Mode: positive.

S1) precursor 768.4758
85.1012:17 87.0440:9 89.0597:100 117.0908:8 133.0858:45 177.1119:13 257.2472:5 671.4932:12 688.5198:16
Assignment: Ion C34H74NO15S+, likely [M+NH4]+ of C34H70O15S; structure open. (p = 0.79). Observed at 5.8 min.
Chance of each structure for C34H70O15S [M+NH4]+: CCCCCCCCCCCCOCCOCCOCCOCCOCCOCCOCCOCCOCCOCCOCCOS(=O)(=O)O: 47% | none of these: 53%
Peaks: 671.4932: C34H71O12+ loss of H3NO3S | 257.2472: C16H33O2+ | 177.1119: C8H17O4+ | 133.0858: C6H13O3+ | 117.0908: C6H13O2+ | 89.0597: C4H9O2+ | 87.0440: C4H7O2+ | 85.1012: C6H13+

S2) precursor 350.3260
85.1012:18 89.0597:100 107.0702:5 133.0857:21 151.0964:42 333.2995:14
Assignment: Tentatively 2-[2-(2-tridecoxyethoxy)ethoxy]ethanol, CCCCCCCCCCCCCOCCOCCOCCO or a related isomer (C19H40O4, [M+NH4]+). Class: Organooxygen compounds. (p = 0.55). Observed at 5.9 min.
Chance of each structure for C19H40O4 [M+NH4]+: 2-[2-(2-tridecoxyethoxy)ethoxy]ethanol, CCCCCCCCCCCCCOCCOCCOCCO: 55% | 2-[2-[2-(11-methyldodecoxy)ethoxy]ethoxy]ethanol, CC(C)CCCCCCCCCCOCCOCCOCCO: 7% | none of these: 38%
Peaks: 333.2995: C19H41O4+ loss of NH3 | 151.0964: C6H15O4+ | 107.0702: C4H11O3+ | 85.1012: C6H13+

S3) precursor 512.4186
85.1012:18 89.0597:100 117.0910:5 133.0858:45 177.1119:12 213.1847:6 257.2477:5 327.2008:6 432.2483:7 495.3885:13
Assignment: [M+NH4]+ of C26H54O8; probably Dodecylheptaglycol, CCCCCCCCCCCCOCCOCCOCCOCCOCCOCCOCCO or a near isomer. Class: Organooxygen compounds. (p = 0.70). Observed at 5.9 min.
Chance of each structure for C26H54O8 [M+NH4]+: Dodecylheptaglycol, CCCCCCCCCCCCOCCOCCOCCOCCOCCOCCOCCO: 70% | none of these: 30%
Peaks: 495.3885: C26H55O8+ loss of NH3 | 327.2008: C14H31O8+ | 257.2477: C16H33O2+ | 213.1847: C13H25O2+ | 177.1119: C8H17O4+ | 133.0858: C6H13O3+ | 117.0910: C6H13O2+ | 89.0597: C4H9O2+ | 85.1012: C6H13+

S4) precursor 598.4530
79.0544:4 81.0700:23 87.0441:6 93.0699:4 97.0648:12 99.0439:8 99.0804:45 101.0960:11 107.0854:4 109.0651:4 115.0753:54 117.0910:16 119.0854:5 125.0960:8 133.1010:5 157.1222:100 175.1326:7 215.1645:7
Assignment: Ion C30H64NO10+, likely [M+NH4]+ of C30H60O10; structure open. (p = 0.82). Observed at 6.0 min.
Chance of each structure for C30H60O10 [M+NH4]+: C=CCOCC(C)OCC(C)OCC(C)OCC(C)OCC(C)OCC(C)OCC(C)OCC(C)OCC(C)O (in silico): 9% | 1,5,9,13,17,21,25,29,33,37-decaoxacyclotetracontane, C1COCCCOCCCOCCCOCCCOCCCOCCCOCCCOCCCOCCCOC1: 5% | C=CCOC(C)COC(C)COC(C)COC(C)COC(C)COC(C)COC(C)COC(C)COC(C)CO (in silico): 3% | none of these: 83%
Peaks: 215.1645: C12H23O3+ | 175.1326: C9H19O3+ | 157.1222: C9H17O2+ | 133.1010: C10H13+ | 125.0960: C8H13O+ | 119.0854: C9H11+ | 117.0910: C6H13O2+ | 115.0753: C6H11O2+ | 109.0651: C7H9O+ | 107.0854: C8H11+ | 101.0960: C6H13O+ | 99.0804: C6H11O+ | 99.0439: C5H7O2+ | 97.0648: C6H9O+ | 93.0699: C7H9+ | 87.0441: C4H7O2+ | 81.0700: C6H9+ | 79.0544: C6H7+

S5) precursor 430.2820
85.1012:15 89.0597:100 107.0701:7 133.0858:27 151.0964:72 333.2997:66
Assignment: [M+NH4]+ of C19H40O7S; probably 2-[2-(2-tridecoxyethoxy)ethoxy]ethyl hydrogen sulfate, CCCCCCCCCCCCCOCCOCCOCCOS(=O)(=O)O or a near isomer. Class: Organic sulfuric acids and derivatives. (p = 0.73). Observed at 6.0 min.
Chance of each structure for C19H40O7S [M+NH4]+: 2-[2-(2-tridecoxyethoxy)ethoxy]ethyl hydrogen sulfate, CCCCCCCCCCCCCOCCOCCOCCOS(=O)(=O)O: 73% | none of these: 27%
Peaks: 333.2997: C19H41O4+ loss of H3NO3S | 151.0964: C6H15O4+ | 133.0858: C6H13O3+ | 107.0701: C4H11O3+ | 89.0597: C4H9O2+ | 85.1012: C6H13+

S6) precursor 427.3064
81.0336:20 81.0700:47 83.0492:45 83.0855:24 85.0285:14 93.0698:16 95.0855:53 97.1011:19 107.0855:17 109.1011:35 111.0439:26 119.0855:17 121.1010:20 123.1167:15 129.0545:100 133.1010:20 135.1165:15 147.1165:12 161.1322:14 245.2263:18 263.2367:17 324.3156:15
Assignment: Tentative composition C24H43O6+. A better scan would help confirm this. (p = 0.85). Observed at 6.1 min.
Chance of each structure: CCCCCC=CCC=CCCCCCCCC(=O)OC(CO)C1OCC(O)C1O as [M+H]+: 7% | CCCCCCC(O)CC=CCCCCCCCC(=O)OC(CO)C1OCC(O)C1O as [M+H-H2O]+: 3% | none of these: 90%
Peaks: 263.2367: C18H31O+ | 245.2263: C18H29+ | 161.1322: C12H17+ | 147.1165: C11H15+ | 135.1165: C10H15+ | 133.1010: C10H13+ | 129.0545: C6H9O3+ | 123.1167: C9H15+ | 121.1010: C9H13+ | 119.0855: C9H11+ | 111.0439: C6H7O2+ | 109.1011: C8H13+ | 107.0855: C8H11+ | 97.1011: C7H13+ | 95.0855: C7H11+ | 93.0698: C7H9+ | 85.0285: C4H5O2+ | 83.0855: C6H11+ | 83.0492: C5H7O+ | 81.0700: C6H9+ | 81.0336: C5H5O+

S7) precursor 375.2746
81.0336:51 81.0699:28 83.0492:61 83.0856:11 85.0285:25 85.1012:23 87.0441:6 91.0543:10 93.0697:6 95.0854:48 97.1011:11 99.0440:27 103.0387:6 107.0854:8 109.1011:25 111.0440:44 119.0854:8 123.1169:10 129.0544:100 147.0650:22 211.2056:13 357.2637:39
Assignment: Ion C20H39O6+, likely [M+H]+ of C20H38O6; structure open. (p = 0.81). Observed at 6.2 min.
Chance of each structure for C20H38O6 [M+H]+: CCCCCCCCCCCCCC(=O)OCC(O)C1OCC(O)C1O: 16% | CCCCCCCCCCCCCC(=O)OC(CO)C1OCC(O)C1O: 6% | none of these: 78%
Peaks: 357.2637: C20H37O5+ loss of H2O | 211.2056: C14H27O+ | 147.0650: C6H11O4+ | 129.0544: C6H9O3+ | 123.1169: C9H15+ | 119.0854: C9H11+ | 111.0440: C6H7O2+ | 109.1011: C8H13+ | 107.0854: C8H11+ | 103.0387: C4H7O3+ | 99.0440: C5H7O2+ | 97.1011: C7H13+ | 95.0854: C7H11+ | 93.0697: C7H9+ | 91.0543: C7H7+ | 87.0441: C4H7O2+ | 85.1012: C6H13+ | 85.0285: C4H5O2+ | 83.0856: C6H11+ | 83.0492: C5H7O+ | 81.0699: C6H9+ | 81.0336: C5H5O+

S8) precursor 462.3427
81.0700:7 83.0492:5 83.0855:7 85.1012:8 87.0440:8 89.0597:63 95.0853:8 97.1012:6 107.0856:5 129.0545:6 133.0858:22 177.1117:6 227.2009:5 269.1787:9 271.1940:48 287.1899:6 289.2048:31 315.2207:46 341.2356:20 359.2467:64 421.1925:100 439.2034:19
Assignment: Tentative composition C24H48NO7+. Much of the strong signal is not assigned to this ion. Observed at 6.2 min.

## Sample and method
Study organism: Homo sapiens
Acquired on: Q Exactive
This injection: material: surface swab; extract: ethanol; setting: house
Data set: Homechem LCMS data
